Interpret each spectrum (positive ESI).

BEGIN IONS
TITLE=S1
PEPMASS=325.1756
83.0866 5
126.0928 17
136.0760 35 C8H10NO+
164.0711 100 C9H10NO2+
165.0759 8
182.0814 98 C9H12NO3+
183.0819 10
307.1487 5
323.1964 8
325.1732 8 C16H25N2O5+ precursor
END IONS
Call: Ion formula C16H25N2O5+; adduct and structure open. This scan alone may not settle the call. (p = 0.93). It comes off at 2.8 min.

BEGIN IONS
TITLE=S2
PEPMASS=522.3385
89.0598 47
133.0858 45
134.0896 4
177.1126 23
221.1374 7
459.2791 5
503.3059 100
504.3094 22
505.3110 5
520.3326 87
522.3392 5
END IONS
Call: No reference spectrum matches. No confident formula. By mass alone: 133.0858 C6H13O3+, 89.0598 C4H9O2+. It comes off at 2.8 min.

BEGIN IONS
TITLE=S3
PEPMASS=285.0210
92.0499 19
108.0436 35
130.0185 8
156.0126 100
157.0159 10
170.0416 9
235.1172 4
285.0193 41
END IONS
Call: Likely Sulfachloropyridazine, Nc1ccc(S(=O)(=O)Nc2ccc(Cl)nn2)cc1 (C10H9ClN4O2S, [M+H]+). It comes off at 2.8 min.

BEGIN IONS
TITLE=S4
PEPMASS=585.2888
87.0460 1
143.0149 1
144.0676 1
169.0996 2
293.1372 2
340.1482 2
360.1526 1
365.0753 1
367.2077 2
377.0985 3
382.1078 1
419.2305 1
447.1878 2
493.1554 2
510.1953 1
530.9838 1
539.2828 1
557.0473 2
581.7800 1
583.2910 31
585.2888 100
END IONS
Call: Ion formula probably C24H50KO13+. This scan alone may not settle the call. It comes off at 2.9 min.

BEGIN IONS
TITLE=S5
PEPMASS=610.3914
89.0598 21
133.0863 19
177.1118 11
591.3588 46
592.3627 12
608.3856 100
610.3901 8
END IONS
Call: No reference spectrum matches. No confident formula. By mass alone: 133.0863 C6H13O3+, 89.0598 C4H9O2+. It comes off at 3.0 min.

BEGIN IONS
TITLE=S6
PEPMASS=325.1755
113.8406 4
124.0748 6
126.0923 16 C7H12NO+
136.0766 39 C8H10NO+
137.0814 4
164.0699 100 C9H10NO2+
165.0767 7 C6H13O5+
177.1432 4
182.0809 94 C9H12NO3+
183.0831 14
323.2019 4
325.1747 7 C16H25N2O5+ precursor
END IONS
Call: Ion formula probably C16H25N2O5+. This ion alone may not settle the call. (p = 0.66). It comes off at 2.8 min.

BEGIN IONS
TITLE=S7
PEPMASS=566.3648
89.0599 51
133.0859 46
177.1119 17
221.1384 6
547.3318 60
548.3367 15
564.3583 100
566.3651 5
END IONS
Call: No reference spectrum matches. No confident formula. By mass alone: 133.0859 C6H13O3+, 89.0599 C4H9O2+. It comes off at 2.9 min.

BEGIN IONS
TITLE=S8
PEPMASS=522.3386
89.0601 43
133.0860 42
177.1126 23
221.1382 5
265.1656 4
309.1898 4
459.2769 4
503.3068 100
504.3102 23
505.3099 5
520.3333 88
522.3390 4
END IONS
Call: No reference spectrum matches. No confident formula. By mass alone: 133.0860 C6H13O3+, 89.0601 C4H9O2+. It comes off at 2.9 min.

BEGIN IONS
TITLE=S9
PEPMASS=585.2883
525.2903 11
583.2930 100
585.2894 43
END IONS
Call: Ion formula probably C24H50KO13+. This scan alone may not settle the call. Some main peaks are unassigned, so the spectrum may be mixed. It comes off at 2.9 min.

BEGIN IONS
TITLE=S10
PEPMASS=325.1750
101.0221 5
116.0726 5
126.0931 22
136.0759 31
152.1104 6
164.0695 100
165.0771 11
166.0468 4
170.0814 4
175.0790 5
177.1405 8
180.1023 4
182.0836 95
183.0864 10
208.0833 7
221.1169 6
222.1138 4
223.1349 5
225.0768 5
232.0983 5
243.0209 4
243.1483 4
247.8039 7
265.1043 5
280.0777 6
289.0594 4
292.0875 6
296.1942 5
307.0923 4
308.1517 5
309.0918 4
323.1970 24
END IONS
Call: Ion formula probably C16H25N2O5+. This scan alone may not settle the call. It comes off at 2.9 min.

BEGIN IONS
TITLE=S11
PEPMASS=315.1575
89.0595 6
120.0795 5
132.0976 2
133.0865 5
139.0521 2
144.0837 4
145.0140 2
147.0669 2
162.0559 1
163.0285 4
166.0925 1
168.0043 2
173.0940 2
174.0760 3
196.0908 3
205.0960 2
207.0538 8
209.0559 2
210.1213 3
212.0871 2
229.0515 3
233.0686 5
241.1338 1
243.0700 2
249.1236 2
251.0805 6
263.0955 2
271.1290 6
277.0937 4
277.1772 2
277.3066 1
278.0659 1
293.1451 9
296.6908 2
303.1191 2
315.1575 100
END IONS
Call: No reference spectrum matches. No confident formula. By mass alone: 147.0669 C7H7N4+, 133.0865 C6H13O3+, 89.0595 C4H9O2+. It comes off at 3.0 min.

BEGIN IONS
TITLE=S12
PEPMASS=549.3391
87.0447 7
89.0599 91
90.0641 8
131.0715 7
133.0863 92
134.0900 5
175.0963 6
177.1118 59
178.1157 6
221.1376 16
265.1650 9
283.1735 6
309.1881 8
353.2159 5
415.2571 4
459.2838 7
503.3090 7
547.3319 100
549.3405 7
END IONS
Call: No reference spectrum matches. No confident formula. By mass alone: 133.0863 C6H13O3+, 89.0599 C4H9O2+. It comes off at 2.9 min.

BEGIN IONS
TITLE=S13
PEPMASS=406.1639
116.0713 2 C5H10NO2+
129.1028 3 C6H13N2O+
154.1220 2 C9H16NO+
164.0422 4
164.0802 2
164.9848 7
166.0637 3 C6H13ClNO2+
175.0795 3
181.0977 6 C9H13N2O2+
182.0540 20
188.0032 3
192.0755 5
193.0864 4 C11H13O3+
194.1200 5
204.9720 2
207.0573 2 C12H12ClO+
210.0879 44 C9H12N3O3+
211.0855 5
213.0673 2 C11H14ClO2+
222.1100 3
228.1246 3 C12H14N5+
233.0847 3 C13H14ClN2+
248.0685 3
280.1549 2
289.0384 2 C14H10ClN2O3+
296.1255 3
303.1182 2
308.1009 3
318.1488 3 C16H21ClN5+ loss of C3H4O3
318.1883 4
332.1530 3 C18H23ClN3O+ loss of CH2N2O2
338.7119 3
358.1348 4
359.0324 3
387.1002 3
406.1662 100 C19H25ClN5O3+ precursor
END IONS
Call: Ion formula probably C19H25ClN5O3+. (p = 0.61). It comes off at 3.0 min.
Chance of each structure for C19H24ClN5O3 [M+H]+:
- 0.18 O=c1n(CCCN2CCN(c3cccc(Cl)c3)CC2)nc2n1C=CC(O)C2O
- 0.82 none of these

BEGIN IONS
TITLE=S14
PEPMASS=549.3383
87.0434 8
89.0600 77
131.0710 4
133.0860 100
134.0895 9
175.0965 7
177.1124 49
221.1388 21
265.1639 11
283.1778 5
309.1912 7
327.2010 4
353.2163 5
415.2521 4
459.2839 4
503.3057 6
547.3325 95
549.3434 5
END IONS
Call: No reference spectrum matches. No confident formula. By mass alone: 133.0860 C6H13O3+, 89.0600 C4H9O2+. It comes off at 2.9 min.

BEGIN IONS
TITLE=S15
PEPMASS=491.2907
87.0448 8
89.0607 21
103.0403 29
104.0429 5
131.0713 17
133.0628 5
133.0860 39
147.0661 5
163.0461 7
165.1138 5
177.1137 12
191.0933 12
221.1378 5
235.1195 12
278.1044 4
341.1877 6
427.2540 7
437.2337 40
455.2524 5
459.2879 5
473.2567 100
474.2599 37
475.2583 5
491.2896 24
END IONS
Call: Ion formula probably C28H44O5P+. The call may need more than this one scan. It comes off at 2.8 min.

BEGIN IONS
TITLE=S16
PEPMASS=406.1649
84.0830 2
136.0513 3 C6H6N3O+
137.0554 3
149.0629 2
158.0156 3
164.0471 4 C6H11ClNO2+
164.0833 2 C7H15ClNO+
165.0491 2
177.1374 3
180.0986 2
182.0560 31 C7H8N3O3+
183.0881 2 C7H11N4O2+
184.9888 3
192.0745 8
193.0840 2
203.0556 2 C9H7N4O2+
210.0876 55 C9H12N3O3+
263.1683 3
284.1805 3
307.7187 2
314.1316 3
330.0193 2
360.2042 2
387.8668 2
390.1258 3
404.2510 3
406.1648 100 C19H25ClN5O3+ precursor
END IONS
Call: Ion formula probably C19H25ClN5O3+. (p = 0.58). It comes off at 3.0 min.
Chance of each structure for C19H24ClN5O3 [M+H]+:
- 0.20 O=c1n(CCCN2CCN(c3cccc(Cl)c3)CC2)nc2n1C=CC(O)C2O
- 0.80 none of these

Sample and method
Source: Homo sapiens
Mass spectrometer: maXis
Study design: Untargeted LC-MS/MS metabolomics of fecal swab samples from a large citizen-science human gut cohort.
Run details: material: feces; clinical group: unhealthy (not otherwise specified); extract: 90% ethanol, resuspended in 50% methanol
Title: AmericanGut3K dataset
Keywords: Fecal
Repository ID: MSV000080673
